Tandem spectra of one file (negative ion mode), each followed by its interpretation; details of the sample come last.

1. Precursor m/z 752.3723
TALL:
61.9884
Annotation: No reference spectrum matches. Tentative formulas, best first: C34H58NO17- 0.75. Energy setting: 27.5.

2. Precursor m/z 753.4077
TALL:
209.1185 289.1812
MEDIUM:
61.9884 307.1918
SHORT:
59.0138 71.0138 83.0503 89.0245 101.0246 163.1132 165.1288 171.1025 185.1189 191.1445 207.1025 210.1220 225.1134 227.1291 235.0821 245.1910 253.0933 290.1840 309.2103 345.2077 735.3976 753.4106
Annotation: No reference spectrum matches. Tentative formulas, best first: C40H57N4O10- 0.22. By mass alone: 171.1025 C9H15O3-, 163.1132 C11H15O-, 71.0138 C3H3O2-, 59.0138 C2H3O2-. Energy setting: 27.5.

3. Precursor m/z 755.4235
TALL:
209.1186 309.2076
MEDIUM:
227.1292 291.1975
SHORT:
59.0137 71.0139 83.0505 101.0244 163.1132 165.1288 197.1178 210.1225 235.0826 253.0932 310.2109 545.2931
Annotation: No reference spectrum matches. No confident formula. By mass alone: 101.0244 C4H5O3-, 59.0137 C2H3O2-. Energy setting: 27.5.

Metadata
Organism listed for the study: Persicaria chinensis
Acquired on: Q Exactive
Title: Reference metabolome of Persicaria chinensis, several tissues, redundant spectra removed
